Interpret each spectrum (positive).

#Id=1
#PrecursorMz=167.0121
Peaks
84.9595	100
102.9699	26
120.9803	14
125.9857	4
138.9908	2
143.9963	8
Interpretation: Reads as inorganic or metal-containing ion. Confidence 0.80. Retention 8.7 min.

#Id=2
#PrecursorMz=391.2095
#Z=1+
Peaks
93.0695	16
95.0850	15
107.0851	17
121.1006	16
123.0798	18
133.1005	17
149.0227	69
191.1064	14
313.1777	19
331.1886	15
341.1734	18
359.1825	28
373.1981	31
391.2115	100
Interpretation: Tentatively Neoquassin, COC1=CC(C)C2CC3OC(O)CC4C(C)=C(OC)C(=O)C(C2(C)C1=O)C34C (C22H30O6, [M+H]+). Confidence 0.51. Retention 8.7 min.
Possible structures for C22H30O6 [M+H]+ (probability): Neoquassin, COC1=CC(C)C2CC3OC(O)CC4C(C)=C(OC)C(=O)C(C2(C)C1=O)C34C (0.51) | COC1=CCC2CC3OC(OC)CC4C(C)=C(OC)C(=O)C(C2(C)C1=O)C34C (0.08) | COC1=CC(C)C2CC(O)C3(C)C(CC=O)C(C)=C(OC)C(=O)C3C2(C)C1=O (0.08) | something else (0.33)
Peak formulas, by exact mass: 93.0695: C7H9+ | 95.0850: C7H11+ | 107.0851: C8H11+ | 121.1006: C9H13+ | 123.0798: C8H11O+ | 133.1005: C10H13+ | 149.0227: C8H5O3+ | 191.1064: C12H15O2+ | 313.1777: C20H25O3+ (loss of C2H6O3) | 331.1886: C20H27O4+ (loss of C2H4O2) | 341.1734: C21H25O4+ (loss of CH6O2) | 391.2115: C22H31O6+ precursor

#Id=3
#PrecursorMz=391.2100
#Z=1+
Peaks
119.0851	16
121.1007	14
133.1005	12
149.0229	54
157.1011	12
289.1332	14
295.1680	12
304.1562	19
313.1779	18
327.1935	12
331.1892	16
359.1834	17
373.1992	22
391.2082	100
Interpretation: Likely formula C22H30O6 ([M+H]+, ion C22H31O6+). Confidence 0.84. Retention 9.0 min.
Possible structures for C22H30O6 [M+H]+ (probability): Neoquassin, COC1=CC(C)C2CC3OC(O)CC4C(C)=C(OC)C(=O)C(C2(C)C1=O)C34C (0.37) | something else (0.63)
Peak formulas, by exact mass: 119.0851: C9H11+ | 121.1007: C9H13+ | 133.1005: C10H13+ | 149.0229: C8H5O3+ | 157.1011: C12H13+ | 295.1680: C20H23O2+ (loss of C2H8O4) | 313.1779: C20H25O3+ (loss of C2H6O3) | 327.1935: C21H27O3+ (loss of CH2O2 + H2O) | 331.1892: C20H27O4+ (loss of C2H4O2) | 359.1834: C21H27O5+ (loss of CH4O) | 373.1992: C22H29O5+ (loss of H2O) | 391.2082: C22H31O6+ precursor

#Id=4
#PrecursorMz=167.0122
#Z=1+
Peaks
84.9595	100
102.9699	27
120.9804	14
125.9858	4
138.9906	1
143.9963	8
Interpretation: Reads as inorganic or metal-containing ion. Confidence 0.80. Retention 8.9 min.

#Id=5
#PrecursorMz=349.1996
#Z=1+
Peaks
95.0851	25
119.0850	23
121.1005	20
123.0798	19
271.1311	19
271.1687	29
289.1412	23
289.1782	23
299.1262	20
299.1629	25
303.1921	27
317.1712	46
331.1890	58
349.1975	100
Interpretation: Likely formula C20H28O5 ([M+H]+, ion C20H29O5+). Confidence 0.75. Retention 8.7 min.
Peak formulas, by exact mass: 95.0851: C7H11+ | 119.0850: C9H11+ | 121.1005: C9H13+ | 123.0798: C8H11O+ | 271.1311: C17H19O3+ (loss of C3H10O2) | 271.1687: C18H23O2+ (loss of C2H6O3) | 289.1782: C18H25O3+ (loss of C2H4O2) | 299.1629: C19H23O3+ (loss of CH6O2) | 331.1890: C20H27O4+ (loss of H2O) | 349.1975: C20H29O5+ precursor

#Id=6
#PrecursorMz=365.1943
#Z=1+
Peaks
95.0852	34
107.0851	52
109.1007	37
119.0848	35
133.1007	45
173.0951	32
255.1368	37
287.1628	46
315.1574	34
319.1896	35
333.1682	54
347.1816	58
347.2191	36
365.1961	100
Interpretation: Likely formula C20H28O6 ([M+H]+, ion C20H29O6+). Confidence 0.83. Retention 8.6 min.
Peak formulas, by exact mass: 95.0852: C7H11+ | 107.0851: C8H11+ | 109.1007: C8H13+ | 119.0848: C9H11+ | 133.1007: C10H13+ | 173.0951: C12H13O+ | 255.1368: C17H19O2+ | 287.1628: C18H23O3+ (loss of C2H6O3) | 315.1574: C19H23O4+ (loss of CH6O2) | 319.1896: C19H27O4+ (loss of CH2O2) | 333.1682: C19H25O5+ (loss of CH4O) | 365.1961: C20H29O6+ precursor

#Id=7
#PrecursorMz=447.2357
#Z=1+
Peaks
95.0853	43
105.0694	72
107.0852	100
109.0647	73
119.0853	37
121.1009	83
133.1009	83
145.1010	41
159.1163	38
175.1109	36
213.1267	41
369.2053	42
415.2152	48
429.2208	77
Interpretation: Tentative formulas, best first: C25H35O7+, score 0.74. The first would be C25H34O7 as [M+H]+. Assuming C25H35O7+: main product ions: 369.2053 C23H29O4+, 213.1267 C15H17O+, 175.1109 C12H15O+, 159.1163 C12H15+, 145.1010 C11H13+, 133.1009 C10H13+, 121.1009 C9H13+, 119.0853 C9H11+, 109.0647 C7H9O+, 107.0852 C8H11+, 105.0694 C8H9+, 95.0853 C7H11+. Retention 8.8 min.

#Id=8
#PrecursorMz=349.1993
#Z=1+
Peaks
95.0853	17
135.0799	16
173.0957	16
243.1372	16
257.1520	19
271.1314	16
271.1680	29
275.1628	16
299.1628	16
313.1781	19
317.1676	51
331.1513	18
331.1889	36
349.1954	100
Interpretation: Losses from the precursor: H2O to 331.1889, 2 H2O to 313.1781. Small ions: 135.0799 C9H11O+, 95.0853 C7H11+. Retention 8.6 min.

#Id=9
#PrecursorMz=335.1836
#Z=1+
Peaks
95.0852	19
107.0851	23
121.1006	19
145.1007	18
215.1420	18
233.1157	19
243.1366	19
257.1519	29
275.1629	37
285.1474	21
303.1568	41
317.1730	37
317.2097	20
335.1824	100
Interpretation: Composition C19H27O5+; not identified further. Confidence 1.00. Retention 8.7 min.
Peak formulas, by exact mass: 95.0852: C7H11+ | 107.0851: C8H11+ | 121.1006: C9H13+ | 145.1007: C11H13+ | 215.1420: C15H19O+ | 233.1157: C14H17O3+ | 243.1366: C16H19O2+ (loss of C3H8O3) | 257.1519: C17H21O2+ (loss of C2H6O3) | 275.1629: C17H23O3+ (loss of C2H4O2) | 285.1474: C18H21O3+ (loss of CH6O2) | 317.1730: C19H25O4+ (loss of H2O) | 335.1824: C19H27O5+ precursor

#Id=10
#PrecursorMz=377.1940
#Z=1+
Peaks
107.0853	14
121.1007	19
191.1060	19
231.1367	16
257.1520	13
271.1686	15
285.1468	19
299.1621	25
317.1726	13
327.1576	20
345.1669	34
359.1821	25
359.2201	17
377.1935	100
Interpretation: Composition C21H29O6+; not identified further. Confidence 1.00. Retention 8.4 min.
Peak formulas, by exact mass: 107.0853: C8H11+ | 121.1007: C9H13+ | 191.1060: C12H15O2+ | 231.1367: C15H19O2+ | 257.1520: C17H21O2+ | 271.1686: C18H23O2+ | 285.1468: C18H21O3+ (loss of C3H8O3) | 299.1621: C19H23O3+ (loss of C2H6O3) | 317.1726: C19H25O4+ (loss of C2H4O2) | 327.1576: C20H23O4+ (loss of CH6O2) | 377.1935: C21H29O6+ precursor

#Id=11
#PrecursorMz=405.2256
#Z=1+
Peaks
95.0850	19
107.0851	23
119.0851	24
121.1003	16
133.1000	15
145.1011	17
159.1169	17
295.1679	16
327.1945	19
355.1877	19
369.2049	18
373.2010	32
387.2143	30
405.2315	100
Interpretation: Losses from the precursor: H2O to 387.2143, 2 H2O to 369.2049. Small ions: 145.1011 C11H13+, 121.1003 C9H13+, 119.0851 C9H11+, 107.0851 C8H11+, 95.0850 C7H11+. Retention 9.0 min.

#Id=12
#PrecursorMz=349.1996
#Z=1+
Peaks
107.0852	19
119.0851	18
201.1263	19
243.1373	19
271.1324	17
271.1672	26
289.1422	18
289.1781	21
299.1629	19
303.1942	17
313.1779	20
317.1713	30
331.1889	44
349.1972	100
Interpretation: Losses from the precursor: H2O to 331.1889, 2 H2O to 313.1779, CH2O2 to 303.1942, C2H4O2 to 289.1781. Small ions: 119.0851 C9H11+, 107.0852 C8H11+. Retention 8.8 min.

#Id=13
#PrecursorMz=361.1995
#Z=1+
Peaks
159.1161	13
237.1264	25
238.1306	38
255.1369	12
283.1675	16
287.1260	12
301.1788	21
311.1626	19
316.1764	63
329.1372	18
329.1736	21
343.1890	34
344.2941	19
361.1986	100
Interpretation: Composition C21H29O5+; not identified further. This scan alone may not settle the call. Confidence 0.97. Retention 9.0 min.
Peak formulas, by exact mass: 159.1161: C12H15+ | 255.1369: C17H19O2+ | 283.1675: C19H23O2+ (loss of C2H6O3) | 287.1260: C17H19O4+ (loss of C4H10O) | 301.1788: C19H25O3+ (loss of C2H4O2) | 311.1626: C20H23O3+ (loss of CH6O2) | 329.1736: C20H25O4+ (loss of CH4O) | 343.1890: C21H27O4+ (loss of H2O) | 361.1986: C21H29O5+ precursor

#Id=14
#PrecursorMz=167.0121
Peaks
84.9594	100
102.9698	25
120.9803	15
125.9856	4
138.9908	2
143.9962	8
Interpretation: Reads as inorganic or metal-containing ion. Confidence 0.80. Retention 8.5 min.

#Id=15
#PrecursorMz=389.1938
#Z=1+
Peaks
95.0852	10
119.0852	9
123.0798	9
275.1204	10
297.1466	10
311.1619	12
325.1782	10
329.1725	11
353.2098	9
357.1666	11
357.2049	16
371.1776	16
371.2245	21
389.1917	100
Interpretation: Losses from the precursor: C2H4O2 to 329.1725, CH2O2 + H2O to 325.1782. Small ions: 123.0798 C8H11O+, 119.0852 C9H11+, 95.0852 C7H11+. Retention 8.7 min.

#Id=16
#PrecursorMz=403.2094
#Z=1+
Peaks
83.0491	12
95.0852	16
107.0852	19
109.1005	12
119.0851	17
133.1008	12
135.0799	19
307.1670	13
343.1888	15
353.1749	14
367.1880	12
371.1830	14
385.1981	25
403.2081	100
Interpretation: Composition C23H31O6+; not identified further. Confidence 1.00. Retention 8.6 min.
Peak formulas, by exact mass: 83.0491: C5H7O+ | 95.0852: C7H11+ | 107.0852: C8H11+ | 109.1005: C8H13+ | 119.0851: C9H11+ | 133.1008: C10H13+ | 135.0799: C9H11O+ | 307.1670: C21H23O2+ (loss of C2H8O4) | 343.1888: C21H27O4+ (loss of C2H4O2) | 367.1880: C23H27O4+ (loss of 2 H2O) | 371.1830: C22H27O5+ (loss of CH4O) | 403.2081: C23H31O6+ precursor

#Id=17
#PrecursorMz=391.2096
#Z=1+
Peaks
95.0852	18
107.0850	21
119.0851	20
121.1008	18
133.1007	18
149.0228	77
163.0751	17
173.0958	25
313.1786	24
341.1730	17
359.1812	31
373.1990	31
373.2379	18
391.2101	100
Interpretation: Tentatively Neoquassin, COC1=CC(C)C2CC3OC(O)CC4C(C)=C(OC)C(=O)C(C2(C)C1=O)C34C (C22H30O6, [M+H]+). Confidence 0.59. Retention 8.8 min.
Possible structures for C22H30O6 [M+H]+ (probability): Neoquassin, COC1=CC(C)C2CC3OC(O)CC4C(C)=C(OC)C(=O)C(C2(C)C1=O)C34C (0.59) | Picrasin D, COC1=CC(C)C2CC3OC(=O)CC4C(C)C5OCOC5C(C2(C)C1=O)C34C (0.06) | something else (0.35)
Peak formulas, by exact mass: 95.0852: C7H11+ | 107.0850: C8H11+ | 119.0851: C9H11+ | 121.1008: C9H13+ | 133.1007: C10H13+ | 149.0228: C8H5O3+ | 163.0751: C10H11O2+ | 173.0958: C12H13O+ | 313.1786: C20H25O3+ (loss of C2H6O3) | 341.1730: C21H25O4+ (loss of CH6O2) | 373.1990: C22H29O5+ (loss of H2O) | 391.2101: C22H31O6+ precursor

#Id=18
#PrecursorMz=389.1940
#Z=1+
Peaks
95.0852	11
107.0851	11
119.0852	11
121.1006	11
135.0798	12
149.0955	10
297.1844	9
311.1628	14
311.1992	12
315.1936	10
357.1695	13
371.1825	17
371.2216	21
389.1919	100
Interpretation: Losses from the precursor: H2O to 371.1825, C2H2O3 to 315.1936. Small ions: 149.0955 C10H13O+, 135.0798 C9H11O+, 121.1006 C9H13+, 119.0852 C9H11+, 107.0851 C8H11+, 95.0852 C7H11+. Retention 8.9 min.

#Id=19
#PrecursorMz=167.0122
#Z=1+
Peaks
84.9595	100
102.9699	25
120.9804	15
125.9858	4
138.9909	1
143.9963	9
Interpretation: Reads as inorganic or metal-containing ion. Confidence 0.80. Retention 8.8 min.

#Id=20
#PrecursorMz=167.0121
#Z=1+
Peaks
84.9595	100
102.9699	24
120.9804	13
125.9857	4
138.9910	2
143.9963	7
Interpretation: Reads as inorganic or metal-containing ion. Confidence 0.80. Retention 9.0 min.

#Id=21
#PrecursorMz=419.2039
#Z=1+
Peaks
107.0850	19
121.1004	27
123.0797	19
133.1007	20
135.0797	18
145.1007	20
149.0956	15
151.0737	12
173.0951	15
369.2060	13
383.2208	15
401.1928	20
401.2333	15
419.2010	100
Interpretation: Losses from the precursor: H2O to 401.1928. Tentative formulas, best first: C22H26F3N4O+, score 0.89. The first would be C22H25F3N4O as [M+H]+. Assuming C22H26F3N4O+: main product ions: 401.1928 C22H24F3N4+, 369.2060 C21H26FN4O+, 173.0951 C12H13O+, 149.0956 C10H13O+, 145.1007 C11H13+, 135.0797 C9H11O+, 133.1007 C10H13+, 123.0797 C8H11O+, 121.1004 C9H13+, 107.0850 C8H11+. Retention 8.4 min.

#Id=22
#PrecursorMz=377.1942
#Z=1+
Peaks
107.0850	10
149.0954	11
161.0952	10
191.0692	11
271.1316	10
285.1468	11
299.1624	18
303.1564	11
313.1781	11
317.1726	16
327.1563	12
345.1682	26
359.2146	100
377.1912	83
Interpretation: Losses from the precursor: CH4O to 345.1682, C2H4O2 to 317.1726, CH2O2 + H2O to 313.1781. Small ions: 149.0954 C10H13O+, 107.0850 C8H11+. Retention 8.3 min.

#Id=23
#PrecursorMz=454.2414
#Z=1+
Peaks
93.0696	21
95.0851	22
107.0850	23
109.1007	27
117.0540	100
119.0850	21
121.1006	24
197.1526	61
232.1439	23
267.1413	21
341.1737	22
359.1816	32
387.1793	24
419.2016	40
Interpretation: Likely formula C23H32O8 ([M+NH4]+, ion C23H36NO8+). Confidence 0.90. Retention 8.3 min.
Peak formulas, by exact mass: 93.0696: C7H9+ | 95.0851: C7H11+ | 107.0850: C8H11+ | 109.1007: C8H13+ | 117.0540: C5H9O3+ | 119.0850: C9H11+ | 121.1006: C9H13+ | 197.1526: C12H21O2+ | 232.1439: C15H20O2+• | 341.1737: C21H25O4+ | 387.1793: C22H27O6+ (loss of CH9NO2)

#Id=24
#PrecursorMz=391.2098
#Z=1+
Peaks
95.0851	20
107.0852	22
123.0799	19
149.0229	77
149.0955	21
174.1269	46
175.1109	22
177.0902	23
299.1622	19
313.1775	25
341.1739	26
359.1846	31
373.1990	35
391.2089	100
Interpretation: Tentatively Neoquassin, COC1=CC(C)C2CC3OC(O)CC4C(C)=C(OC)C(=O)C(C2(C)C1=O)C34C (C22H30O6, [M+H]+). Confidence 0.55. Retention 8.6 min.
Possible structures for C22H30O6 [M+H]+ (probability): Neoquassin, COC1=CC(C)C2CC3OC(O)CC4C(C)=C(OC)C(=O)C(C2(C)C1=O)C34C (0.55) | COC(OC)C12CCC34C(CCC5C(C)C(=O)C=CC53C)CC1C4OC(=O)O2 (0.04) | Picrasin D, COC1=CC(C)C2CC3OC(=O)CC4C(C)C5OCOC5C(C2(C)C1=O)C34C (0.03) | something else (0.38)
Peak formulas, by exact mass: 95.0851: C7H11+ | 107.0852: C8H11+ | 123.0799: C8H11O+ | 149.0229: C8H5O3+ | 149.0955: C10H13O+ | 175.1109: C12H15O+ | 177.0902: C11H13O2+ | 299.1622: C19H23O3+ (loss of C3H8O3) | 313.1775: C20H25O3+ (loss of C2H6O3) | 341.1739: C21H25O4+ (loss of CH6O2) | 359.1846: C21H27O5+ (loss of CH4O) | 373.1990: C22H29O5+ (loss of H2O) | 391.2089: C22H31O6+ precursor

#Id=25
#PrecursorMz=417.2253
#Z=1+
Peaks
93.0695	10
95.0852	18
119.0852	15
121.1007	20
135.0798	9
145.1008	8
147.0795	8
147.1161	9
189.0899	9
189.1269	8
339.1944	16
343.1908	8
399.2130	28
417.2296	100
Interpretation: Small ions: 147.1161 C11H15+, 145.1008 C11H13+, 135.0798 C9H11O+, 121.1007 C9H13+, 119.0852 C9H11+, 95.0852 C7H11+, 93.0695 C7H9+. Retention 8.8 min.

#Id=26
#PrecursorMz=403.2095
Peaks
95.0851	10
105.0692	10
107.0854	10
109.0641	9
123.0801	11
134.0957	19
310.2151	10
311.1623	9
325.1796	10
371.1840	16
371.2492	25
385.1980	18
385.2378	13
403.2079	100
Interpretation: Best ion formula, uncertain: C23H31O6+. Confidence 0.74. Retention 8.9 min.
Peak formulas, by exact mass: 95.0851: C7H11+ | 105.0692: C8H9+ | 107.0854: C8H11+ | 109.0641: C7H9O+ | 123.0801: C8H11O+ | 311.1623: C20H23O3+ (loss of C3H8O3) | 325.1796: C21H25O3+ (loss of C2H6O3) | 371.1840: C22H27O5+ (loss of CH4O) | 403.2079: C23H31O6+ precursor

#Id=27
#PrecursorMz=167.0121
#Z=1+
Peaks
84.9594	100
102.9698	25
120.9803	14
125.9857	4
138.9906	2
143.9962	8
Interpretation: Reads as inorganic or metal-containing ion. Confidence 0.80. Retention 8.6 min.

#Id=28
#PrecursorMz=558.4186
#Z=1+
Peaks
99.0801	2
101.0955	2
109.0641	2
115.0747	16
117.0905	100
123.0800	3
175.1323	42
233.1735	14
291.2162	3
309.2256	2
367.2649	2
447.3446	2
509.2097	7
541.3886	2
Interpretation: Tentatively PPG (9), CC(O)COC(C)COC(C)COC(C)COC(C)COC(C)COC(C)COC(C)COC(C)CO (C27H56O10, [M+NH4]+). Confidence 0.66. Retention 8.4 min.
Possible structures for C27H56O10 [M+NH4]+ (probability): PPG (9), CC(O)COC(C)COC(C)COC(C)COC(C)COC(C)COC(C)COC(C)COC(C)CO (0.66) | something else (0.34)
Peak formulas, by exact mass: 115.0747: C6H11O2+ | 117.0905: C6H13O2+ | 175.1323: C9H19O3+ | 233.1735: C12H25O4+

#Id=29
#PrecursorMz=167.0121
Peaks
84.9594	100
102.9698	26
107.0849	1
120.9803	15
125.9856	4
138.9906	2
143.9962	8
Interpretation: Reads as inorganic or metal-containing ion. Confidence 0.80. Retention 8.3 min.

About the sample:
Source given for the study: environmental samples
Acquired on: Q Exactive
Sample: material: soil dissolved organic matter; extract: solid phase extraction (PPL), methanol; method: C18 reverse phase, positive mode, Q Exactive
Project: Soil DOM
